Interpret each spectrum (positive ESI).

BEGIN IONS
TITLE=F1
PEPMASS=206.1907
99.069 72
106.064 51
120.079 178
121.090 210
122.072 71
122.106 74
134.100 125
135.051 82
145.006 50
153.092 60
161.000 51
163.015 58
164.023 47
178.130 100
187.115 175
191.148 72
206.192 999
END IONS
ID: Ion C14H24N+, likely [M+H]+ of C14H23N; structure open. RT = 5.2 min

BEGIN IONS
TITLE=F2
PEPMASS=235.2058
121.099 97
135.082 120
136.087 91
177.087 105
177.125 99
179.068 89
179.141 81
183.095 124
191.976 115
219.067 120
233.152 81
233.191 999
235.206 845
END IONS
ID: Low-mass fragments fit 135.082 C9H11O+. Formula candidates: C16H27O+, score 0.35. RT = 5.4 min

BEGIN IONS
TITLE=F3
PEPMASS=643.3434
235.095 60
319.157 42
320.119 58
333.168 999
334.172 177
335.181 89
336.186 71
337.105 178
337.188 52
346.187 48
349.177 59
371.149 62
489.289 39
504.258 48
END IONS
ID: Formula candidates: C29H56O13P+, score 0.09. RT = 5.5 min

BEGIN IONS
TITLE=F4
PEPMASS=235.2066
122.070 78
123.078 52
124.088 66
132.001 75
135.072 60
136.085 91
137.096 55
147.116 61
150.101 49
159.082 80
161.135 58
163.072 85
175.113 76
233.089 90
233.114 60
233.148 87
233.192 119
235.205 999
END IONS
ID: Best ion formula, uncertain: C16H27O+. This scan alone may not settle the call. RT = 5.6 min

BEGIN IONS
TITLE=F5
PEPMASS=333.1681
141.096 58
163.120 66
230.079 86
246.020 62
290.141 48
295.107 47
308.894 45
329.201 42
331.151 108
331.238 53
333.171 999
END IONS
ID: Best ion formula, uncertain: C17H26NaO5+. This ion alone may not settle the call. RT = 5.6 min

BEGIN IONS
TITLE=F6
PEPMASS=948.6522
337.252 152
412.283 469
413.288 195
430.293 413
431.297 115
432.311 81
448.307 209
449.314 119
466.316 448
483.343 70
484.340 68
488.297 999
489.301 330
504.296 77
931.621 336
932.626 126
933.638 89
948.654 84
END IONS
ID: Tentatively glycocholic acid, CC(CCC(=O)NCC(=O)O)C1CCC2C3C(O)CC4CC(O)CCC4(C)C3CC(O)C12C or a related isomer (C26H43NO6, [2M+NH4]+). Class: Steroids and steroid derivatives. This ion alone may not settle the call. (p = 0.53). RT = 5.7 min.
Annotated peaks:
  m/z 337.252 C24H33O+
  m/z 448.307 C26H42NO5+
  m/z 483.343 C26H47N2O6+
  m/z 931.621 C52H87N2O12+ (NH3 lost)
  m/z 948.654 precursor

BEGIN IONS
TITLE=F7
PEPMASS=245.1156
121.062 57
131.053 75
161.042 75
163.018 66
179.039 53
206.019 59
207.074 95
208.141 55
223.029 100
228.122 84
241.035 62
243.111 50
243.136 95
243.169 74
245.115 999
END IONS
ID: Best ion formula, uncertain: C13H18NaO3+. This scan alone may not settle the call. RT = 5.8 min

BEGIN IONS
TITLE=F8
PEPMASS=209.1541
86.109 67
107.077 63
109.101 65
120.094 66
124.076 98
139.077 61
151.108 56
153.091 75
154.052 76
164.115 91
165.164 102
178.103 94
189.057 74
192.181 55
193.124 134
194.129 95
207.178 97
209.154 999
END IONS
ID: Ion formula C13H21O2+; adduct and structure open. RT = 5.8 min

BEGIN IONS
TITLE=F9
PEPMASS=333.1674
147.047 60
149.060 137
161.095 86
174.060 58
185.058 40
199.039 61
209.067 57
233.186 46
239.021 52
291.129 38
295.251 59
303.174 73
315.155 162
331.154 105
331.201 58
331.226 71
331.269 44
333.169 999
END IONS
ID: Best ion formula, uncertain: C17H26NaO5+. This ion alone may not settle the call. RT = 6.2 min

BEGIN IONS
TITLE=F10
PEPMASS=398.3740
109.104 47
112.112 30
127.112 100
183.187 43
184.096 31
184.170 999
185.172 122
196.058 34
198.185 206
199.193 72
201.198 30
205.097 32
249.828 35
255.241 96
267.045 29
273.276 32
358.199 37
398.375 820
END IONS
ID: Formula candidates: C23H48N3O2+, score 0.40. RT = 6.2 min

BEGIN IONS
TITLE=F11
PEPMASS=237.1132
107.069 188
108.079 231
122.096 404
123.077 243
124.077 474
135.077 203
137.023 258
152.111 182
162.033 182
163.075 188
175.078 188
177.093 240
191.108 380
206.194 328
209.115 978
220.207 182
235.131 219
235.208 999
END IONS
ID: Best ion formula, uncertain: C13H17O4+. This scan alone may not settle the call. Some main peaks are unassigned, so the spectrum may be mixed. RT = 6.3 min

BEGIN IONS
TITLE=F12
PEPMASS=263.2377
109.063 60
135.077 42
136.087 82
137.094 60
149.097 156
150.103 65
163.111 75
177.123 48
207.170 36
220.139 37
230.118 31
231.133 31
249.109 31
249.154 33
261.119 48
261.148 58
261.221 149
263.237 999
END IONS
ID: Best ion formula, uncertain: C18H31O+. RT = 6.4 min

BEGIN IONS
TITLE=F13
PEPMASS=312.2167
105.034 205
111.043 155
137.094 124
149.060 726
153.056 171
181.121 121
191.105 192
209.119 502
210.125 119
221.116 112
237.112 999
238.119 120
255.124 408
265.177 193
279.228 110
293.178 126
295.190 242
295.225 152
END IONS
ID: Ion C17H30NO4+, likely [M+NH4]+ of C17H26O4; structure open. RT = 6.6 min

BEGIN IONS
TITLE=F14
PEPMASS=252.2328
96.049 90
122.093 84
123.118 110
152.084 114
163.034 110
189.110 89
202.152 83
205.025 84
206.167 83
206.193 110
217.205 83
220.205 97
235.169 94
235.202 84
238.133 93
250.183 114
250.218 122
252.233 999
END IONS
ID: Best ion formula, uncertain: C16H30NO+. RT = 6.7 min

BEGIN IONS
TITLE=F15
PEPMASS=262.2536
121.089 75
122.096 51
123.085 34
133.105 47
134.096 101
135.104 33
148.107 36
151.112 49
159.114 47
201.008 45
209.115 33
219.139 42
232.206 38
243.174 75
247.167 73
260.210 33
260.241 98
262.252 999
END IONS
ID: Best ion formula, uncertain: C18H32N+. This scan alone may not settle the call. RT = 6.9 min

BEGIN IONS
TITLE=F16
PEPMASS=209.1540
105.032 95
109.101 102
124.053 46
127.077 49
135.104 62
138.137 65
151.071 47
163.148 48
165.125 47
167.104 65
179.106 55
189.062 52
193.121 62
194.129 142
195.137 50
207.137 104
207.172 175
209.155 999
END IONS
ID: Best ion formula, uncertain: C13H21O2+. RT = 6.9 min

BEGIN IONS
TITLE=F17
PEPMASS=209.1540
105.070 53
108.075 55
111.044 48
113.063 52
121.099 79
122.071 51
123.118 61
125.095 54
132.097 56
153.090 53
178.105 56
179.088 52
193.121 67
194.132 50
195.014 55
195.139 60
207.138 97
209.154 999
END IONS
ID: Ion C13H21O2+, likely [M+H]+ of C13H20O2; structure open. RT = 6.9 min

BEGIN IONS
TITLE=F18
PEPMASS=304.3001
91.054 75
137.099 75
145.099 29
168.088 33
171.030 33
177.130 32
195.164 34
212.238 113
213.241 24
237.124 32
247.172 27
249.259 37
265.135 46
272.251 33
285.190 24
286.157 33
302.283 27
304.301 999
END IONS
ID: Ion formula C21H38N+; adduct and structure open. RT = 7.4 min

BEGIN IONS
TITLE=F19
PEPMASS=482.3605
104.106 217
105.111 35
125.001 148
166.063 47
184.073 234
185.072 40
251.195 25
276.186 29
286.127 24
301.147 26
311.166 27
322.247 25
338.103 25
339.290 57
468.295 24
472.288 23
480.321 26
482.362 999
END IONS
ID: Tentatively the lipid LPC O-16:0 (C24H52NO6P, [M+H]+). (p = 0.70). RT = 7.8 min.
Annotated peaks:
  m/z 104.106 C5H14NO+
  m/z 125.001 C2H6O4P+
  m/z 166.063 C5H13NO3P+
  m/z 184.073 C5H15NO4P+
  m/z 339.290 C21H39O3+
  m/z 482.362 precursor

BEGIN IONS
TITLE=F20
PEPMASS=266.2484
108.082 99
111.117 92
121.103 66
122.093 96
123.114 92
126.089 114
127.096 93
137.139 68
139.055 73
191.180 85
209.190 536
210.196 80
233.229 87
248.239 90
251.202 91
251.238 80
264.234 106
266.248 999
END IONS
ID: Ion formula C17H32NO+; adduct and structure open. RT = 8.0 min

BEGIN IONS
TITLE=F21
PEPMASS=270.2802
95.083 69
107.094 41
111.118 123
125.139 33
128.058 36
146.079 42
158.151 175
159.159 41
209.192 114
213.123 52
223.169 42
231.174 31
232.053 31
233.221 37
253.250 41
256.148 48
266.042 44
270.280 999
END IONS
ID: Best ion formula, uncertain: C17H36NO+. This scan alone may not settle the call. RT = 8.3 min

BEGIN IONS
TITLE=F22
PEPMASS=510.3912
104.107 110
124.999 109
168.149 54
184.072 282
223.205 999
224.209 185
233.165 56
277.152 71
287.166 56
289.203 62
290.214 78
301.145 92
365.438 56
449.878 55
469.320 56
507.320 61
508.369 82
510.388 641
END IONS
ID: Tentatively the lipid LPC O-18:0 (C26H56NO6P, [M+H]+). (p = 0.60). RT = 8.4 min.
Annotated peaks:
  m/z 104.107 C5H14NO+
  m/z 124.999 C2H6O4P+
  m/z 223.205 C15H27O+
  m/z 510.388 precursor

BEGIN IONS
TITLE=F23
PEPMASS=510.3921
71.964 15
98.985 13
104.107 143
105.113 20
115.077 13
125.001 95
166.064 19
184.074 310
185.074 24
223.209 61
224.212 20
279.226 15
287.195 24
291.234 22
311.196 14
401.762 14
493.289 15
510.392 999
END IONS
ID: Probably LPC O-18:0, C26H56NO6P, as [M+H]+. (p = 0.73). RT = 8.6 min.
Annotated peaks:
  m/z 98.985 H4O4P+
  m/z 104.107 C5H14NO+
  m/z 115.077 C6H11O2+
  m/z 125.001 C2H6O4P+
  m/z 166.064 C5H13NO3P+
  m/z 184.074 C5H15NO4P+
  m/z 510.392 precursor

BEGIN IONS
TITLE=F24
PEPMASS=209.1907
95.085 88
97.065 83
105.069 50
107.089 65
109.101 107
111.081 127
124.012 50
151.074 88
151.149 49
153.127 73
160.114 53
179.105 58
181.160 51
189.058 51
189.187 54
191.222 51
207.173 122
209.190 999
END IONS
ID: Best ion formula, uncertain: C14H25O+. RT = 8.6 min

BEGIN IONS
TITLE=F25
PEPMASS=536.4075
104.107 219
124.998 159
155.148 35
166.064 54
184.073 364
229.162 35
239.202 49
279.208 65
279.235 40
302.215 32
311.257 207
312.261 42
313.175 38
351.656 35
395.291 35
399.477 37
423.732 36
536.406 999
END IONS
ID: Probably LPC O-20:1, C28H58NO6P, as [M+H]+. (p = 0.75). RT = 8.6 min.
Annotated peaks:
  m/z 104.107 C5H14NO+
  m/z 166.064 C5H13NO3P+
  m/z 184.073 C5H15NO4P+
  m/z 239.202 C15H27O2+
  m/z 279.208 C14H32O3P+
  m/z 311.257 C19H35O3+
  m/z 395.291 C20H44O5P+
  m/z 536.406 precursor

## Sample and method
Organism or sample type: Tunicata
Mass spectrometer: Bruker Maxis qTOF
Preparation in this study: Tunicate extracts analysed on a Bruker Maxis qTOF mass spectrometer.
Material: tunicate extract
Setting: South Africa marine collection
Method: Bruker Maxis qTOF
Title: South African Tunicate Collection
Tags: Tunicates
